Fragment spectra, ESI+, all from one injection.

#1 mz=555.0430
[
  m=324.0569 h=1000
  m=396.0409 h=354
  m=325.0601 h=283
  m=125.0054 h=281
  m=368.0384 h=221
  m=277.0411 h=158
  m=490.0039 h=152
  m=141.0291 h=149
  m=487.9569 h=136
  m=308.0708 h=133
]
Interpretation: Likely formula C24H18N4O6S3 ([M+H]+, ion C24H19N4O6S3+). Retention time: 15.2 min.
Peaks: 490.0039: C19H14N4O6S3+•; 141.0291: C5H5N2O3+; 125.0054: C6H5OS+
Candidates for C24H18N4O6S3 [M+H]+, with the chance of each: Cc1ccccc1Nc1ccc(N=Nc2snc3ccc(S(=O)(=O)O)cc23)c2cccc(S(=O)(=O)O)c12, p=0.20; not listed, p=0.80

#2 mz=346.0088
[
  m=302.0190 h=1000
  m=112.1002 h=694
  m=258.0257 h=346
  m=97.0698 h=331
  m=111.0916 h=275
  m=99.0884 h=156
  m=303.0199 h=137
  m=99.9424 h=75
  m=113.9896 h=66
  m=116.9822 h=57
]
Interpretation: Mass differences fit CO2 to 302.0190. Fragments with one fitting formula: 111.0916 C6H11N2+. Retention time: 15.5 min.

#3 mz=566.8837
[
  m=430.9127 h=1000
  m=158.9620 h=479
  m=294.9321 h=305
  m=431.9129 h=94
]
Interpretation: Likely inorganic or metal-containing ion. Retention time: 13.1 min.

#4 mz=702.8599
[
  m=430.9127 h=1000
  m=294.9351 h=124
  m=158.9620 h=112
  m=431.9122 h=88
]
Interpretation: Probably not a sample metabolite as such: salt cluster ion, C10H10O20Na11+. Retention time: 13.5 min.

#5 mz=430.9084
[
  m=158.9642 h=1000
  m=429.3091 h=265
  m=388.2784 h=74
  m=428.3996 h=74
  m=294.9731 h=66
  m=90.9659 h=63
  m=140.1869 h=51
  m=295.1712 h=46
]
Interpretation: Likely inorganic or metal-containing ion. A better scan would help confirm this. Retention time: 12.8 min.

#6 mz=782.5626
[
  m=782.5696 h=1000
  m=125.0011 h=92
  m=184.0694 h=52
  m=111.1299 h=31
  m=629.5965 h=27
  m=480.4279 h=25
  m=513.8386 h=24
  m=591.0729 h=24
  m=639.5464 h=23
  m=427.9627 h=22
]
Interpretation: Probably PC 36:4, C44H80NO8P, as [M+H]+. Retention time: 15.2 min.

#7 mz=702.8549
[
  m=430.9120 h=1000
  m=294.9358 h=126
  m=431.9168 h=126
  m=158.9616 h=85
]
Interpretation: Probably not a sample metabolite as such: salt cluster ion, C10H10O20Na11+. Retention time: 13.2 min.

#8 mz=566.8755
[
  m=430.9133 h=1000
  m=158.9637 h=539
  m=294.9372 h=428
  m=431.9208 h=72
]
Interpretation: Likely inorganic or metal-containing ion. Retention time: 14.4 min.

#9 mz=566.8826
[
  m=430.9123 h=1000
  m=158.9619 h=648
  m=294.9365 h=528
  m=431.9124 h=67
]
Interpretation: Likely inorganic or metal-containing ion. Retention time: 13.0 min.

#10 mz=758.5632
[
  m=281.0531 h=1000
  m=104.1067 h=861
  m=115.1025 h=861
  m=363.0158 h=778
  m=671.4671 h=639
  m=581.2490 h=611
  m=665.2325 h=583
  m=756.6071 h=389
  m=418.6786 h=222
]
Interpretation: Tentative composition C42H81NO8P+. Retention time: 12.1 min.

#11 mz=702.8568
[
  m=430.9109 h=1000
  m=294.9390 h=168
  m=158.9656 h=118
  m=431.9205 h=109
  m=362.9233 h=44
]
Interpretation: Probably not a sample metabolite as such: salt cluster ion, C10H10O20Na11+. Retention time: 12.9 min.

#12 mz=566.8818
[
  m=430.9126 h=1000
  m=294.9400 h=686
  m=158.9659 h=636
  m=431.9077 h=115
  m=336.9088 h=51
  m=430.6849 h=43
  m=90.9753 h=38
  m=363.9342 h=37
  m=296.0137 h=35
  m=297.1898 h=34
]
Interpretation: Likely inorganic or metal-containing ion. Retention time: 12.8 min.

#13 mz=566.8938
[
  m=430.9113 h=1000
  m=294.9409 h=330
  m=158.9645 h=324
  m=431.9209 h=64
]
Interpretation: Likely inorganic or metal-containing ion. Retention time: 14.8 min.

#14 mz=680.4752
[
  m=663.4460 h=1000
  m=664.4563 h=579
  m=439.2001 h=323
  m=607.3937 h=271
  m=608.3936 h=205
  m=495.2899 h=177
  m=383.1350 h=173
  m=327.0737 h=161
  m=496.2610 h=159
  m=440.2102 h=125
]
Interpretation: [M+NH4]+ of C42H63O4P; best candidate, uncertain: Tris(2,4-di-tert-butylphenyl)phosphate, CC(C)(C)c1ccc(OP(=O)(Oc2ccc(C(C)(C)C)cc2C(C)(C)C)Oc2ccc(C(C)(C)C)cc2C(C)(C)C)c(C(C)(C)C)c1. Retention time: 12.1 min.
Peaks: 664.4563: C42H65O4P+•; 663.4460: C42H64O4P+ (loss of NH3); 608.3936: C38H57O4P+•; 496.2610: C29H39NO4P+ (loss of C13H28); 495.2899: C30H42NO3P+•; 440.2102: C26H33O4P+•; 439.2001: C26H32O4P+
Candidates for C42H63O4P [M+NH4]+, with the chance of each: Tris(2,4-di-tert-butylphenyl)phosphate, CC(C)(C)c1ccc(OP(=O)(Oc2ccc(C(C)(C)C)cc2C(C)(C)C)Oc2ccc(C(C)(C)C)cc2C(C)(C)C)c(C(C)(C)C)c1, p=0.59; not listed, p=0.41

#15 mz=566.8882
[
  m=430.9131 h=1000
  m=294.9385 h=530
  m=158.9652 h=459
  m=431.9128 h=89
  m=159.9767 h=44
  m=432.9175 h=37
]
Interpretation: Likely inorganic or metal-containing ion. Retention time: 13.4 min.

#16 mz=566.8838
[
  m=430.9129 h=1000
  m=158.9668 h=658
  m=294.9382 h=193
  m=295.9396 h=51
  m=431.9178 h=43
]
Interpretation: Likely inorganic or metal-containing ion. Retention time: 13.0 min.

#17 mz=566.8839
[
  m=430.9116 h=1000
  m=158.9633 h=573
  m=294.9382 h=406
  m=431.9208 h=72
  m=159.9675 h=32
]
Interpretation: Likely inorganic or metal-containing ion. Retention time: 13.2 min.

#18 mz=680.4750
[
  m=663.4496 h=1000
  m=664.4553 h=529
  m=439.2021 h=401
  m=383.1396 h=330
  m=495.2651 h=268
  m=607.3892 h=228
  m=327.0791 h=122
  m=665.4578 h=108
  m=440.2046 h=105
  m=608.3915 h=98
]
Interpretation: [M+NH4]+ of C42H63O4P, probably Tris(2,4-di-tert-butylphenyl)phosphate, CC(C)(C)c1ccc(OP(=O)(Oc2ccc(C(C)(C)C)cc2C(C)(C)C)Oc2ccc(C(C)(C)C)cc2C(C)(C)C)c(C(C)(C)C)c1. Retention time: 12.0 min.
Peaks: 664.4553: C42H65O4P+•; 663.4496: C42H64O4P+ (loss of NH3); 607.3892: C38H56O4P+ (loss of C4H11N); 495.2651: C30H40O4P+ (loss of C12H27N); 439.2021: C26H32O4P+; 383.1396: C22H24O4P+
Candidates for C42H63O4P [M+NH4]+, with the chance of each: Tris(2,4-di-tert-butylphenyl)phosphate, CC(C)(C)c1ccc(OP(=O)(Oc2ccc(C(C)(C)C)cc2C(C)(C)C)Oc2ccc(C(C)(C)C)cc2C(C)(C)C)c(C(C)(C)C)c1, p=0.82; not listed, p=0.18

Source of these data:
Species: Homo sapiens
Instrument: micrOTOF-Q II
Study design: Metabolomics and lipidomics of cells infected with SARS-CoV-2 to find biomarkers of the inflammatory condition.
Method: HPLC-MS, micrOTOF-Q II
Data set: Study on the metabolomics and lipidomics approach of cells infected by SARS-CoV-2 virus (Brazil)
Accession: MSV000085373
